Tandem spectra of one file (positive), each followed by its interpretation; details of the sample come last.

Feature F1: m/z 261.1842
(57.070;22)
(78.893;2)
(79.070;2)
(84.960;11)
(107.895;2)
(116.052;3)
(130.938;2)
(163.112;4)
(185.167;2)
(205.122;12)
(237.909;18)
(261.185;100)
Tentative composition C17H25O2+. This scan alone may not settle the call. It comes off at 0.1 min.

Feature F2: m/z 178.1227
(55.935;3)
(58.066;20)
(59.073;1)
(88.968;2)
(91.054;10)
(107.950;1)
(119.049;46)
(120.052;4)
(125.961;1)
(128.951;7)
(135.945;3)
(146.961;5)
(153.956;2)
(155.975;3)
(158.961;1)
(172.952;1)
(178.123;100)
Tentatively trimethyl(phenacyl)azanium, C[N+](C)(C)CC(=O)c1ccccc1 or a related isomer (C11H16NO, [M]+). Confidence 0.51. It comes off at 0.1 min.
Assigned peaks: m/z 58.066 C3H8N+ | m/z 91.054 C7H7+ | m/z 119.049 C8H7O+ | m/z 178.123 precursor
Structure candidates for C11H16NO [M]+, most likely first: trimethyl(phenacyl)azanium, C[N+](C)(C)CC(=O)c1ccccc1 (0.44) | something else (0.56)

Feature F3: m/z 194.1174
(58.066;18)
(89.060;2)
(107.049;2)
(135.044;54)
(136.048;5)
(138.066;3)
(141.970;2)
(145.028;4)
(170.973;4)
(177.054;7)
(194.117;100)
[M]+ of C11H16NO2; best candidate, uncertain: (4-carboxyphenyl)methyl-trimethylazanium, C[N+](C)(C)Cc1ccc(C(=O)O)cc1. Confidence 0.55. It comes off at 0.2 min.
Assigned peaks: m/z 58.066 C3H8N+ | m/z 107.049 C7H7O+ | m/z 135.044 C8H7O2+ | m/z 194.117 precursor
Structure candidates for C11H16NO2 [M]+, most likely first: (4-carboxyphenyl)methyl-trimethylazanium, C[N+](C)(C)Cc1ccc(C(=O)O)cc1 (0.55) | (3-carboxyphenyl)methyl-trimethylazanium, C[N+](C)(C)Cc1cccc(C(=O)O)c1 (0.06) | something else (0.39)

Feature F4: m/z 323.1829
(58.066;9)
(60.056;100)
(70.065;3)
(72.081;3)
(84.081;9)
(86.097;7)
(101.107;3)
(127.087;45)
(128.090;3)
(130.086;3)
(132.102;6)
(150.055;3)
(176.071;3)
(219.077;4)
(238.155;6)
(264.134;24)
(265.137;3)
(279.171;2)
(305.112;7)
Tentative composition C14H23N6O3+. Confidence 0.58. It comes off at 0.4 min.
Assigned peaks: m/z 58.066 C3H8N+ | m/z 84.081 C5H10N+ | m/z 86.097 C5H12N+ | m/z 127.087 C6H11N2O+ | m/z 132.102 C6H14NO2+ | m/z 238.155 C12H20N3O2+ | m/z 264.134 C13H18N3O3+

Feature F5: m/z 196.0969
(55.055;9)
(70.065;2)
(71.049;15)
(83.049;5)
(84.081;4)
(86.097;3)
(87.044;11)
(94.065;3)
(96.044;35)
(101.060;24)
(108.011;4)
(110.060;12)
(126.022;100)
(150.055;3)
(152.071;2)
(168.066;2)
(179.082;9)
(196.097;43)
Ion formula C10H14NO3+; adduct and structure open. It comes off at 0.4 min.

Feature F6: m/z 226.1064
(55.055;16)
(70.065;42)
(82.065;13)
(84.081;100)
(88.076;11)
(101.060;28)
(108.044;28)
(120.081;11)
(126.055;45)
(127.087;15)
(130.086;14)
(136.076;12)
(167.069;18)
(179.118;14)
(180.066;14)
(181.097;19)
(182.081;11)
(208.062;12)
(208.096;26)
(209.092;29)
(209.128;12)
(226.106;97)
Likely formula C11H15NO4 ([M+H]+, ion C11H16NO4+). Confidence 0.87. It comes off at 0.4 min.
Assigned peaks: m/z 55.055 C4H7+ | m/z 70.065 C4H8N+ | m/z 82.065 C5H8N+ | m/z 84.081 C5H10N+ | m/z 88.076 C4H10NO+ | m/z 101.060 C5H9O2+ | m/z 108.044 C6H6NO+ | m/z 120.081 C8H10N+ | m/z 126.055 C6H8NO2+ | m/z 130.086 C6H12NO2+ | m/z 136.076 C8H10NO+ | m/z 167.069 C9H11O3+ | m/z 180.066 C9H10NO3+ | m/z 182.081 C9H12NO3+ | m/z 208.096 C11H14NO3+ | m/z 226.106 precursor

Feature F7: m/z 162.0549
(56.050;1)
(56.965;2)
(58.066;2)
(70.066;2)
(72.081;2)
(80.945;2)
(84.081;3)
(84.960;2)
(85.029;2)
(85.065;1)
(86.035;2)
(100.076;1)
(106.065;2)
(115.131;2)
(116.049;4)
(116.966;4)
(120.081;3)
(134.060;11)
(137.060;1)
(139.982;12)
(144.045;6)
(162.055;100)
Likely formula C9H7NO2 ([M+H]+, ion C9H8NO2+). It comes off at 0.5 min.

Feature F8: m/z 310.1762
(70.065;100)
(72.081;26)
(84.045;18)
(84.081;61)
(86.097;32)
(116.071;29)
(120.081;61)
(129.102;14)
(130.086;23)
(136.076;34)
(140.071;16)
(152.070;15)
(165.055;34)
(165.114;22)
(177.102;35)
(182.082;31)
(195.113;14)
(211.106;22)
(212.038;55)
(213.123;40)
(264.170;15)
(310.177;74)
Tentatively Pro-Pro-Pro, O=C(O)C1CCCN1C(=O)C1CCCN1C(=O)C1CCCN1 or a related isomer (C15H23N3O4, [M+H]+). Confidence 0.58. It comes off at 0.6 min.
Assigned peaks: m/z 70.065 C4H8N+ | m/z 72.081 C4H10N+ | m/z 84.045 C4H6NO+ | m/z 84.081 C5H10N+ | m/z 86.097 C5H12N+ | m/z 116.071 C5H10NO2+ | m/z 120.081 C8H10N+ | m/z 129.102 C6H13N2O+ | m/z 130.086 C6H12NO2+ | m/z 136.076 C8H10NO+ | m/z 140.071 C7H10NO2+ | m/z 152.070 C8H10NO2+ | m/z 165.055 C9H9O3+ | m/z 177.102 C10H13N2O+ | m/z 182.082 C9H12NO3+ | m/z 195.113 C10H15N2O2+ | m/z 213.123 C10H17N2O3+ | m/z 264.170 C14H22N3O2+ | m/z 310.177 precursor
Structure candidates for C15H23N3O4 [M+H]+, most likely first: Pro-Pro-Pro, O=C(O)C1CCCN1C(=O)C1CCCN1C(=O)C1CCCN1 (0.58) | something else (0.42)

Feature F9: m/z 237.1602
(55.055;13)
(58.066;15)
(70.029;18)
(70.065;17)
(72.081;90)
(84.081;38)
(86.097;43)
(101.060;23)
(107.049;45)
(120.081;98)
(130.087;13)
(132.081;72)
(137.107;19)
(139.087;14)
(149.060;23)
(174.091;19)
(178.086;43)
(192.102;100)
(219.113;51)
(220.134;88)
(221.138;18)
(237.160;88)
Likely formula C13H20N2O2 ([M+H]+, ion C13H21N2O2+). Confidence 0.83. It comes off at 0.7 min.
Assigned peaks: m/z 55.055 C4H7+ | m/z 58.066 C3H8N+ | m/z 70.029 C3H4NO+ | m/z 70.065 C4H8N+ | m/z 72.081 C4H10N+ | m/z 84.081 C5H10N+ | m/z 86.097 C5H12N+ | m/z 101.060 C5H9O2+ | m/z 107.049 C7H7O+ | m/z 120.081 C8H10N+ | m/z 130.087 C6H12NO2+ | m/z 132.081 C9H10N+ | m/z 137.107 C8H13N2+ | m/z 139.087 C7H11N2O+ | m/z 149.060 C9H9O2+ | m/z 174.091 C11H12NO+ | m/z 178.086 C10H12NO2+ | m/z 192.102 C11H14NO2+ | m/z 220.134 C13H18NO2+ | m/z 237.160 precursor
Structure candidates for C13H20N2O2 [M+H]+, most likely first: N-(4-aminobutyl)-3-(2-hydroxyphenyl)propanamide, NCCCCNC(=O)CCc1ccccc1O (0.11) | N-(4-aminobutyl)-3-(4-hydroxyphenyl)propanimidic acid, NCCCCNC(=O)CCc1ccc(O)cc1 (0.09) | NCCCCNC(Cc1ccccc1)C(=O)O (in silico) (0.06) | something else (0.74)

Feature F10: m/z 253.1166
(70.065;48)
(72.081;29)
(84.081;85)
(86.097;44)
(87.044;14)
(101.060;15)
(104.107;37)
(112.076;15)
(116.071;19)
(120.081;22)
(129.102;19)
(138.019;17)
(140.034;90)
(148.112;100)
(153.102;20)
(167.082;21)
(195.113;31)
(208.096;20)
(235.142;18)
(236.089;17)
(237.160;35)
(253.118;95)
Tentative composition C12H17N2O4+. This scan alone may not settle the call. Confidence 0.70. It comes off at 0.7 min.
Assigned peaks: m/z 70.065 C4H8N+ | m/z 72.081 C4H10N+ | m/z 84.081 C5H10N+ | m/z 86.097 C5H12N+ | m/z 87.044 C4H7O2+ | m/z 101.060 C5H9O2+ | m/z 112.076 C6H10NO+ | m/z 116.071 C5H10NO2+ | m/z 120.081 C8H10N+ | m/z 129.102 C6H13N2O+ | m/z 138.019 C6H4NO3+ | m/z 140.034 C6H6NO3+ | m/z 148.112 C10H14N+ | m/z 153.102 C8H13N2O+ | m/z 167.082 C8H11N2O2+ | m/z 195.113 C10H15N2O2+ | m/z 208.096 C11H14NO3+ | m/z 253.118 precursor

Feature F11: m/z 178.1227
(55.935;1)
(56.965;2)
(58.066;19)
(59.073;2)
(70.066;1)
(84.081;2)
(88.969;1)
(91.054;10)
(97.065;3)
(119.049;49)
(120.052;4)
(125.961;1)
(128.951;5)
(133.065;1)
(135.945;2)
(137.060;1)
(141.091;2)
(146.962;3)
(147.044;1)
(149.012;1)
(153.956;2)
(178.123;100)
[M]+ of C11H16NO, probably trimethyl(phenacyl)azanium, C[N+](C)(C)CC(=O)c1ccccc1. Confidence 0.74. It comes off at 0.7 min.
Assigned peaks: m/z 58.066 C3H8N+ dimethyliminium | m/z 84.081 C5H10N+ | m/z 91.054 C7H7+ | m/z 97.065 C6H9O+ | m/z 119.049 C8H7O+ (*CC(=O)c1ccccc1) | m/z 178.123 precursor
Structure candidates for C11H16NO [M]+, most likely first: trimethyl(phenacyl)azanium, C[N+](C)(C)CC(=O)c1ccccc1 (0.74) | something else (0.26)

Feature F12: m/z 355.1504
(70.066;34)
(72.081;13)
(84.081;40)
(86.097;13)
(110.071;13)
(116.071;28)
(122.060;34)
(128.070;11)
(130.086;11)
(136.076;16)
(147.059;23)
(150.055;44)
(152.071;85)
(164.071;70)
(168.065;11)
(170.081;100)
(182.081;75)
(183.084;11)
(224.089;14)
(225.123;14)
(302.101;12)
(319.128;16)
Tentative composition C16H23N2O7+. This scan alone may not settle the call. Confidence 0.74. It comes off at 0.8 min.
Assigned peaks: m/z 70.066 C4H8N+ | m/z 72.081 C4H10N+ | m/z 84.081 C5H10N+ | m/z 86.097 C5H12N+ | m/z 116.071 C5H10NO2+ | m/z 122.060 C7H8NO+ | m/z 128.070 C6H10NO2+ | m/z 130.086 C6H12NO2+ | m/z 136.076 C8H10NO+ | m/z 150.055 C8H8NO2+ | m/z 152.071 C8H10NO2+ | m/z 164.071 C9H10NO2+ | m/z 168.065 C8H10NO3+ | m/z 170.081 C8H12NO3+ | m/z 182.081 C9H12NO3+ | m/z 225.123 C11H17N2O3+ | m/z 302.101 C16H16NO5+ | m/z 319.128 C16H19N2O5+

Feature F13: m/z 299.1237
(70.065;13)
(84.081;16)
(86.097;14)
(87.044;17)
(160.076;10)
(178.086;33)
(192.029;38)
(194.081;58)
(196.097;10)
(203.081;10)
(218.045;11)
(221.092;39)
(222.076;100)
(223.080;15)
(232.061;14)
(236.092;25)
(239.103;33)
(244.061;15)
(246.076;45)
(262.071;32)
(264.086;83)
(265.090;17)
Tentative composition C13H19N2O6+. This scan alone may not settle the call. Confidence 0.84. It comes off at 0.8 min.
Assigned peaks: m/z 70.065 C4H8N+ | m/z 84.081 C5H10N+ | m/z 86.097 C5H12N+ | m/z 87.044 C4H7O2+ | m/z 160.076 C10H10NO+ | m/z 178.086 C10H12NO2+ | m/z 194.081 C10H12NO3+ | m/z 196.097 C10H14NO3+ | m/z 203.081 C11H11N2O2+ | m/z 218.045 C11H8NO4+ | m/z 221.092 C11H13N2O3+ | m/z 222.076 C11H12NO4+ | m/z 232.061 C12H10NO4+ | m/z 236.092 C12H14NO4+ | m/z 239.103 C11H15N2O4+ | m/z 246.076 C13H12NO4+ | m/z 264.086 C13H14NO5+

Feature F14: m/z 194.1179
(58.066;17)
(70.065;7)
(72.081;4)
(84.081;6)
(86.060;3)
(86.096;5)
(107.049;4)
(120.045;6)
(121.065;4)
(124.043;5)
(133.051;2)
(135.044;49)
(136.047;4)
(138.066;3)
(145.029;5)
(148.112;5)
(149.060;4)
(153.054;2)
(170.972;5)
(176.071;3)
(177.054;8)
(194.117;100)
Likely formula C11H15NO2 ([M+H]+, ion C11H16NO2+). Confidence 0.90. It comes off at 0.8 min.
Assigned peaks: m/z 58.066 C3H8N+ | m/z 70.065 C4H8N+ | m/z 72.081 C4H10N+ | m/z 84.081 C5H10N+ | m/z 86.060 C4H8NO+ | m/z 86.096 C5H12N+ | m/z 107.049 C7H7O+ | m/z 120.045 C7H6NO+ | m/z 121.065 C8H9O+ | m/z 135.044 C8H7O2+ | m/z 148.112 C10H14N+ | m/z 149.060 C9H9O2+ | m/z 194.117 precursor

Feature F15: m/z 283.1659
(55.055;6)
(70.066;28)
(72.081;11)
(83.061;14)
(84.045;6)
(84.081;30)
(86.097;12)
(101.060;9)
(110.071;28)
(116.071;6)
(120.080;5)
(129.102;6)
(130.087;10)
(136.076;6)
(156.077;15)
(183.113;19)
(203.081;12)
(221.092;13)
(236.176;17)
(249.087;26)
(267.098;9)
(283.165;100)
Tentative composition C14H23N2O4+. This scan alone may not settle the call. Confidence 0.84. It comes off at 0.8 min.
Assigned peaks: m/z 55.055 C4H7+ | m/z 70.066 C4H8N+ | m/z 72.081 C4H10N+ | m/z 83.061 C4H7N2+ | m/z 84.045 C4H6NO+ | m/z 84.081 C5H10N+ | m/z 86.097 C5H12N+ | m/z 101.060 C5H9O2+ | m/z 116.071 C5H10NO2+ | m/z 120.080 C8H10N+ | m/z 129.102 C6H13N2O+ | m/z 130.087 C6H12NO2+ | m/z 136.076 C8H10NO+ | m/z 183.113 C9H15N2O2+ | m/z 203.081 C11H11N2O2+ | m/z 221.092 C11H13N2O3+ | m/z 283.165 precursor

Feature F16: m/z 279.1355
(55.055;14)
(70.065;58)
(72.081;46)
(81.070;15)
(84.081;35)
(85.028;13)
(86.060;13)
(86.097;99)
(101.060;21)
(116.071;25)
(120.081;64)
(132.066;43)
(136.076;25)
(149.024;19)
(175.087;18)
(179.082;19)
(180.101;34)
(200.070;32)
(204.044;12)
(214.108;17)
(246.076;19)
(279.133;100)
Tentative composition C14H19N2O4+. This scan alone may not settle the call. Confidence 0.67. It comes off at 0.8 min.
Assigned peaks: m/z 55.055 C4H7+ | m/z 70.065 C4H8N+ | m/z 72.081 C4H10N+ | m/z 81.070 C6H9+ | m/z 84.081 C5H10N+ | m/z 85.028 C4H5O2+ | m/z 86.060 C4H8NO+ | m/z 86.097 C5H12N+ | m/z 101.060 C5H9O2+ | m/z 116.071 C5H10NO2+ | m/z 120.081 C8H10N+ | m/z 132.066 C5H10NO3+ | m/z 136.076 C8H10NO+ | m/z 149.024 C8H5O3+ | m/z 175.087 C10H11N2O+ | m/z 179.082 C9H11N2O2+ | m/z 180.101 C10H14NO2+ | m/z 200.070 C12H10NO2+ | m/z 214.108 C10H16NO4+ | m/z 279.133 precursor

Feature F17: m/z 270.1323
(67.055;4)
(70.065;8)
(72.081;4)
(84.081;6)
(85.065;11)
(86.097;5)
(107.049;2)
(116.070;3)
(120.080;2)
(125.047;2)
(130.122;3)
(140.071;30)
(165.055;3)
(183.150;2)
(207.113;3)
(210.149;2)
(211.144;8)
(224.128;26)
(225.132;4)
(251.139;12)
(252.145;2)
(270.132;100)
Tentative composition C11H21NNaO5+. This ion alone may not settle the call. Confidence 0.68. It comes off at 1.0 min.
Assigned peaks: m/z 67.055 C5H7+ | m/z 70.065 C4H8N+ | m/z 72.081 C4H10N+ | m/z 84.081 C5H10N+ | m/z 85.065 C5H9O+ | m/z 86.097 C5H12N+ | m/z 107.049 C7H7O+ | m/z 116.070 C5H10NO2+ | m/z 120.080 C8H10N+ | m/z 130.122 C7H16NO+ | m/z 140.071 C7H10NO2+ | m/z 165.055 C9H9O3+ | m/z 270.132 precursor

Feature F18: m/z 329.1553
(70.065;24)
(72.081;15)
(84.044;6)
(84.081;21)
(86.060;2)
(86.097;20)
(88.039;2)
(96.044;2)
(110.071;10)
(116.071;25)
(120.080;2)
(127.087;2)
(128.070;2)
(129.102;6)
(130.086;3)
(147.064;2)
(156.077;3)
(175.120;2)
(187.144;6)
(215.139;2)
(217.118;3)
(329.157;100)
By mass alone: 116.071 C5H10NO2+, 88.039 C3H6NO2+, 86.097 C5H12N+, 86.060 C4H8NO+, 84.081 C5H10N+, 84.044 C4H6NO+, 72.081 C4H10N+, 70.065 C4H8N+. It comes off at 1.0 min.

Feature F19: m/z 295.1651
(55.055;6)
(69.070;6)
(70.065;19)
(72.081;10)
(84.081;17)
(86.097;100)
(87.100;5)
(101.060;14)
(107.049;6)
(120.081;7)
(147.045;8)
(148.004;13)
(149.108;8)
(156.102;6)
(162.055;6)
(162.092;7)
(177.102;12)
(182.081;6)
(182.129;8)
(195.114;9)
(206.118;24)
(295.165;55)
Tentatively H-Leu-Tyr-OH, CC(C)CC(N)C(=O)NC(Cc1ccc(O)cc1)C(=O)O or a related isomer (C15H22N2O4, [M+H]+). Confidence 0.65. It comes off at 1.0 min.
Assigned peaks: m/z 55.055 C4H7+ | m/z 69.070 C5H9+ | m/z 70.065 C4H8N+ | m/z 72.081 C4H10N+ | m/z 84.081 C5H10N+ | m/z 86.097 C5H12N+ | m/z 101.060 C5H9O2+ | m/z 107.049 C7H7O+ | m/z 120.081 C8H10N+ | m/z 147.045 C9H7O2+ | m/z 149.108 C9H13N2+ | m/z 156.102 C8H14NO2+ | m/z 162.055 C9H8NO2+ | m/z 162.092 C10H12NO+ | m/z 177.102 C10H13N2O+ | m/z 182.081 C9H12NO3+ | m/z 195.114 C10H15N2O2+ | m/z 206.118 C12H16NO2+ | m/z 295.165 precursor
Structure candidates for C15H22N2O4 [M+H]+, most likely first: Ile-Tyr, CCC(C)C(N)C(=O)NC(Cc1ccc(O)cc1)C(=O)O (0.07) | H-Leu-Tyr-OH, CC(C)CC(N)C(=O)NC(Cc1ccc(O)cc1)C(=O)O (0.05) | something else (0.88)

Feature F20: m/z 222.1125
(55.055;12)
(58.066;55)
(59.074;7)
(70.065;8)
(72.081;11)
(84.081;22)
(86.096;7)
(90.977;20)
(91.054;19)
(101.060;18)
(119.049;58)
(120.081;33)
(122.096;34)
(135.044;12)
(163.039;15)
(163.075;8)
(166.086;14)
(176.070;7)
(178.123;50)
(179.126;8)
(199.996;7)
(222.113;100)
Ion formula C12H16NO3+; adduct and structure open. This scan alone may not settle the call. Confidence 0.98. It comes off at 1.1 min.
Assigned peaks: m/z 55.055 C4H7+ | m/z 58.066 C3H8N+ | m/z 70.065 C4H8N+ | m/z 72.081 C4H10N+ | m/z 84.081 C5H10N+ | m/z 86.096 C5H12N+ | m/z 91.054 C7H7+ | m/z 101.060 C5H9O2+ | m/z 119.049 C8H7O+ | m/z 120.081 C8H10N+ | m/z 122.096 C8H12N+ | m/z 135.044 C8H7O2+ | m/z 163.039 C9H7O3+ | m/z 163.075 C10H11O2+ | m/z 166.086 C9H12NO2+ | m/z 176.070 C10H10NO2+ | m/z 178.123 C11H16NO+ | m/z 222.113 precursor

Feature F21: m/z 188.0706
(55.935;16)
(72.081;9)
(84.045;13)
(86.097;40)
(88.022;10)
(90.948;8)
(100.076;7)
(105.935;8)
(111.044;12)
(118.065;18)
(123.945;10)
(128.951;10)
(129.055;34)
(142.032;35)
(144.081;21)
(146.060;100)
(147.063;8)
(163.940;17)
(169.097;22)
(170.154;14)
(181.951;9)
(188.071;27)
Ion formula C11H10NO2+; adduct and structure open. It comes off at 1.1 min.

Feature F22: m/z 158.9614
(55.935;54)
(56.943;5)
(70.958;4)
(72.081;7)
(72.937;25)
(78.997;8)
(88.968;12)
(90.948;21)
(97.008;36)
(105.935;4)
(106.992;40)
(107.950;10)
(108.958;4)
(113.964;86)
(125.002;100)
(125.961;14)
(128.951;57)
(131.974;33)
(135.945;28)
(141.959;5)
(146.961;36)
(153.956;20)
Reads as inorganic or metal-containing ion. Confidence 0.80. It comes off at 1.1 min.

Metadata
Source: Mus musculus
Mass spectrometer: Q Exactive
Preparation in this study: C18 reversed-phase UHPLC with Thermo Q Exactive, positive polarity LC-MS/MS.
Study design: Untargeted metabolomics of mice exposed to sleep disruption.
Treatment: sleep disruption (group not specified)
Strain: C57BL/6N
Method: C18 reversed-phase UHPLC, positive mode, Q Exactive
Study: ONR MouseStudy
Repository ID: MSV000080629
